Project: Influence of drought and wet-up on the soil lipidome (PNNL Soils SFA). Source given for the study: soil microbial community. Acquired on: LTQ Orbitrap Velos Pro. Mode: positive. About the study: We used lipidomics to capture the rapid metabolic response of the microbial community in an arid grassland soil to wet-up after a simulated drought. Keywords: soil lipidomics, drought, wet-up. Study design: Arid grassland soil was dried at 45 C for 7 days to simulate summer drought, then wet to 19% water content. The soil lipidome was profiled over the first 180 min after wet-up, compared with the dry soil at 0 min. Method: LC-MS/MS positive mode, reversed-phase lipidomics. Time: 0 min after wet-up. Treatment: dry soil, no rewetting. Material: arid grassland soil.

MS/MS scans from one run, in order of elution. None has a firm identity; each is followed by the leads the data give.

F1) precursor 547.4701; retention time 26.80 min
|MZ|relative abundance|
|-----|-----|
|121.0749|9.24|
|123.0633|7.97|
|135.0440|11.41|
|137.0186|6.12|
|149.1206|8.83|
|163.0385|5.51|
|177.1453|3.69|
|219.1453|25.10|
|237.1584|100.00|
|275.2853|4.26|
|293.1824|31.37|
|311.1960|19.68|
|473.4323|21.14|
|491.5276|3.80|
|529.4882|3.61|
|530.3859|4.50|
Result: The ion is C35H63O4+. A better scan would help confirm this. Much of the strong signal is not assigned to this ion.

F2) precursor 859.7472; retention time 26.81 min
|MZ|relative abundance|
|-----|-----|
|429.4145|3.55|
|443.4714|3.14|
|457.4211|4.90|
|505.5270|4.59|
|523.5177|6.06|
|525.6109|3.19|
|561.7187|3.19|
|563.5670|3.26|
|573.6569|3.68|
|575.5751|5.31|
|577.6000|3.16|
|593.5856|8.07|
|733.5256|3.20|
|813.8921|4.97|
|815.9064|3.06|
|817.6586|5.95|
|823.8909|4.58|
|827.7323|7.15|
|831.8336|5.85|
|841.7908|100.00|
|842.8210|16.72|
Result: Ion formula probably C53H99N2O6+. Another ion of the same compound would help confirm this.

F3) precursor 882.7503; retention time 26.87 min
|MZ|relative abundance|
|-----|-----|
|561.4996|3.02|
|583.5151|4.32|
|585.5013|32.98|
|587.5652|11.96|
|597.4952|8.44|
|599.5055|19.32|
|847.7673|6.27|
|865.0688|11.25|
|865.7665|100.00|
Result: Ion formula probably C56H100NO6+. Much of the strong signal is not assigned to this ion.

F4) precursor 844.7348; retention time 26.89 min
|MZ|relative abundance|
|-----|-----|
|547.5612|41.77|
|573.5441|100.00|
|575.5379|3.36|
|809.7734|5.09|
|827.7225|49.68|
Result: Ion formula probably C53H98NO6+. A better scan would help confirm this. Confidence 0.69.
Peak formulas, by exact mass: m/z 573.5441 C35H73O5+

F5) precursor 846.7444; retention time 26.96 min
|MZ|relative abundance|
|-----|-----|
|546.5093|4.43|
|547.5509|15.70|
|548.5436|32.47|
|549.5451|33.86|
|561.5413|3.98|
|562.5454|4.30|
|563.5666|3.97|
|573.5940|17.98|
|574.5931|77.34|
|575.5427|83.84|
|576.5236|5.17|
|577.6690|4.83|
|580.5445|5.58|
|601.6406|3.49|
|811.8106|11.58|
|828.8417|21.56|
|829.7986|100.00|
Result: Ion formula probably C53H98NO6+. What was isolated is the M+2 isotope of that ion.

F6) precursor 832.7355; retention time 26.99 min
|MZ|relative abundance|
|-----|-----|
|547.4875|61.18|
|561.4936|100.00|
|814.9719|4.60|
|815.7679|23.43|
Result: Ion formula probably C52H98NO6+. Confidence 0.72.

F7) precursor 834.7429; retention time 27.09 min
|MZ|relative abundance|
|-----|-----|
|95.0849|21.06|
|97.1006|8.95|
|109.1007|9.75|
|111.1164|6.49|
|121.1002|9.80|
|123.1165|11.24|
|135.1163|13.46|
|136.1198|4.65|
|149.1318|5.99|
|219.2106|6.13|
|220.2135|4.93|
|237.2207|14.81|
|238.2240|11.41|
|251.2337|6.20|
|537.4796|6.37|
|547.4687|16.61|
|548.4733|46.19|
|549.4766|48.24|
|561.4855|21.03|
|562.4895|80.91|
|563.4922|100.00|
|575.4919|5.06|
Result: Fragments with one fitting formula: 149.1318 C11H17+, 135.1163 C10H15+, 123.1165 C9H15+, 121.1002 C9H13+, 111.1164 C8H15+, 109.1007 C8H13+, 97.1006 C7H13+, 95.0849 C7H11+. No confident formula. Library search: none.

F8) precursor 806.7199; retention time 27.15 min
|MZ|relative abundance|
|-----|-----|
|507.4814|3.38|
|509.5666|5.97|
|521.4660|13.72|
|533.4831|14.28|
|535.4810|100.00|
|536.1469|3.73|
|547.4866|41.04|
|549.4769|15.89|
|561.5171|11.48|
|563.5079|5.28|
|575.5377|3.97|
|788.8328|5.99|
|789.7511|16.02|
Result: The ion is C50H96NO6+.

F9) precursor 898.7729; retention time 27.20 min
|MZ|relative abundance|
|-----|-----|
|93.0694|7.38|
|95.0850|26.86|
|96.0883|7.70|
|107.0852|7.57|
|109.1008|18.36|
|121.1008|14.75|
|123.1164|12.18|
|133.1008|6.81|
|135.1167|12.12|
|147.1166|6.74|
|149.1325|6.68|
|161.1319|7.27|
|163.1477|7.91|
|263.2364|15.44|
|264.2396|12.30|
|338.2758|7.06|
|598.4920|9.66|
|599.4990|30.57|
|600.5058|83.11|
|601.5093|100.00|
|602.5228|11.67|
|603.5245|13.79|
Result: The ion is C57H102NO6+. What was isolated is the M+2 isotope of that ion.

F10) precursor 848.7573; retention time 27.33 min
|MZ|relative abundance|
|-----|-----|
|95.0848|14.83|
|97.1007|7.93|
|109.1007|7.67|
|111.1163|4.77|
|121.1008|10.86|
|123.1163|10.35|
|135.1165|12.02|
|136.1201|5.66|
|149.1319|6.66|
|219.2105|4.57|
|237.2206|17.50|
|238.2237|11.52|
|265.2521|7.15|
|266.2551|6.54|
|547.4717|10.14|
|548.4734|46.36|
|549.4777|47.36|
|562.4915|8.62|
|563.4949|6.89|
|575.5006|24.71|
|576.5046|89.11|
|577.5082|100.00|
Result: Ion formula probably C53H100NO6+. What was isolated is the M+2 isotope of that ion.

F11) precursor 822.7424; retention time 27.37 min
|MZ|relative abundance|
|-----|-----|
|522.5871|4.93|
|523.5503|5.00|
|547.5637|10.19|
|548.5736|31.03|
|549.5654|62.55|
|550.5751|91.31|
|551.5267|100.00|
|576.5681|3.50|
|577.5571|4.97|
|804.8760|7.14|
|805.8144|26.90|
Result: The ion is C51H98NO6+. What was isolated is the M+2 isotope of that ion.

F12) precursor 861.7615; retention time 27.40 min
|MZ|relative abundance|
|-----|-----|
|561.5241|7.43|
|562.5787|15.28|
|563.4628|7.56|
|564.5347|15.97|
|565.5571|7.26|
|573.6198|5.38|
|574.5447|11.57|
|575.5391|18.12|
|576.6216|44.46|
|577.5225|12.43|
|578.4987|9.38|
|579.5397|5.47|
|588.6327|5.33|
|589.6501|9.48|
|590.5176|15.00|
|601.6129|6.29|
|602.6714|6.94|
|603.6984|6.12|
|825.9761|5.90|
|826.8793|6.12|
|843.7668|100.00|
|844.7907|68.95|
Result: Ion formula probably C53H101N2O6+. Another ion of the same compound would help confirm this.

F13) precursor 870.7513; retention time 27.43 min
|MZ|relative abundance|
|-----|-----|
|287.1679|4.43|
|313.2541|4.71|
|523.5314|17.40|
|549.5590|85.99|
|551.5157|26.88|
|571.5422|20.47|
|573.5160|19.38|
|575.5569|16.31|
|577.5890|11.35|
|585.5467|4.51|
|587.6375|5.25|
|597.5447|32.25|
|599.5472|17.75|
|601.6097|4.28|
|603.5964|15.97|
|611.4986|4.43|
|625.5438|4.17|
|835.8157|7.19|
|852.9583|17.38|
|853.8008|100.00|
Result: The ion is C55H100NO6+. Likely class: Glycerolipids. Confidence 0.91.
Peak formulas, by exact mass: m/z 611.4986 C40H67O4+ | m/z 597.5447 C37H73O5+ | m/z 577.5890 C39H77O2+ | m/z 571.5422 C39H71O2+ | m/z 551.5157 C39H67O+ | m/z 549.5590 C37H73O2+

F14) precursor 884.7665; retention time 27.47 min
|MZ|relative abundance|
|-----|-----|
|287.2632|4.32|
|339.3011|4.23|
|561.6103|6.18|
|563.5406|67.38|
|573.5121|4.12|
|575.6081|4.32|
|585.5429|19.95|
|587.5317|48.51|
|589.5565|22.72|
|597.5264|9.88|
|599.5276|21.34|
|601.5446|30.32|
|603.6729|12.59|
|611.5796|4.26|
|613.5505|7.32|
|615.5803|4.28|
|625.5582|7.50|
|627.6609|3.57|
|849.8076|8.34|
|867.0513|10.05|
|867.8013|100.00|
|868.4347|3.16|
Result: Ion formula probably C56H102NO6+.

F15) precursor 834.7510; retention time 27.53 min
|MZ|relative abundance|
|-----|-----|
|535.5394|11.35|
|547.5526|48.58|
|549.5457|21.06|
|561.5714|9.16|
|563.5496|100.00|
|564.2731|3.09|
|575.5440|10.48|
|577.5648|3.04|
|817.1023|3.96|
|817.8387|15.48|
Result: The ion is C52H100NO6+. A better scan would help confirm this.

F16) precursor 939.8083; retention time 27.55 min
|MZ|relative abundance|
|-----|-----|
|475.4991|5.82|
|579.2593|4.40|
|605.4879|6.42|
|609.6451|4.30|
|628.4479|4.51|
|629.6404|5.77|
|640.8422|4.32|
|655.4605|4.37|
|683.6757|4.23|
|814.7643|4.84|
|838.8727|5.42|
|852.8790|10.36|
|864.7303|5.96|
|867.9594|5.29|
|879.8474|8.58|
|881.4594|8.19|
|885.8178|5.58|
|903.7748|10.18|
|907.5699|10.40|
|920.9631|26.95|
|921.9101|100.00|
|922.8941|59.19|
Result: Ion formula probably C59H107N2O6+. Another ion of the same compound would help confirm this.

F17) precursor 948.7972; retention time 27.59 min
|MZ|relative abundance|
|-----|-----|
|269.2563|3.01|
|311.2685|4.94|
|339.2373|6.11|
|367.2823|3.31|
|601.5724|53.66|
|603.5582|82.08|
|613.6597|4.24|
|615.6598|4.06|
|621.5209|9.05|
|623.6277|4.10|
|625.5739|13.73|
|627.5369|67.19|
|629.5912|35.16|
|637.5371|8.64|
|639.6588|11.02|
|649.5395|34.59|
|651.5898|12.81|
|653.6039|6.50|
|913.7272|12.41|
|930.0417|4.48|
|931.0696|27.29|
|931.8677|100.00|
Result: Ion formula probably C61H106NO6+. Likely class: Glycerolipids. Confidence 0.80.
Peak formulas, by exact mass: m/z 653.6039 C41H81O5+ | m/z 651.5898 C41H79O5+ | m/z 649.5395 C40H73O6+ | m/z 637.5371 C39H73O6+ | m/z 627.5369 C44H69NO+• | m/z 625.5739 C39H77O5+ | m/z 621.5209 C42H69O3+ | m/z 613.6597 C44H85+ | m/z 603.5582 C39H73NO3+• | m/z 601.5724 C37H77O5+

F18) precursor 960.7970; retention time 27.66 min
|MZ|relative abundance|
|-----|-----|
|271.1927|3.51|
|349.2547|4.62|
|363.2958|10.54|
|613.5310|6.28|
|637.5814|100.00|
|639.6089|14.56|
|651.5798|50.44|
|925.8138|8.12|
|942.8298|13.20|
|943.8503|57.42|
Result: Ion formula probably C62H106NO6+.

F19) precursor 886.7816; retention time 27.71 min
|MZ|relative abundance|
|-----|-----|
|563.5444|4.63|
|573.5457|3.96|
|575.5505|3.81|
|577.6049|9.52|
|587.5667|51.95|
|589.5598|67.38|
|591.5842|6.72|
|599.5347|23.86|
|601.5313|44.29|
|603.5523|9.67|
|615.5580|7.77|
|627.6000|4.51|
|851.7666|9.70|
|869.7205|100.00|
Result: The ion is C56H104NO6+. A better scan would help confirm this.

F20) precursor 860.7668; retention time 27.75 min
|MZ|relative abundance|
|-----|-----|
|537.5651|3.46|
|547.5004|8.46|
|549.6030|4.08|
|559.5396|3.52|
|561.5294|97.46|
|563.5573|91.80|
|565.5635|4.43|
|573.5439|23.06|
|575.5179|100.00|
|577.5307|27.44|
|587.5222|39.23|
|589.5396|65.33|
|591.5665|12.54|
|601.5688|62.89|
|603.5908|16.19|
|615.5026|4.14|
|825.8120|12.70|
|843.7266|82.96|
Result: Ion formula probably C54H102NO6+.

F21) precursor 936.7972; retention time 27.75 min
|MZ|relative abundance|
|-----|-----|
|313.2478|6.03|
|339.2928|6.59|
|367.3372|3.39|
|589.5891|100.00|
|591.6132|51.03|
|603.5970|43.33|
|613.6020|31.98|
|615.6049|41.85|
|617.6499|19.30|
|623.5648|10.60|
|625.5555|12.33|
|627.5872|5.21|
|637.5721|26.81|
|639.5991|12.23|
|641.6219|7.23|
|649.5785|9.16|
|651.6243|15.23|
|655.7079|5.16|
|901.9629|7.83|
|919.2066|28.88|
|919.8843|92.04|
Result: Ion formula probably C60H106NO6+.

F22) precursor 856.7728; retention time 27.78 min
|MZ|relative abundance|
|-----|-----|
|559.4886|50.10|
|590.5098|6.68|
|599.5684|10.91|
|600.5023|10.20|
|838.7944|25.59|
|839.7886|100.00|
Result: Ion formula probably C55H102NO5+. A better scan would help confirm this. Much of the strong signal is not assigned to this ion.
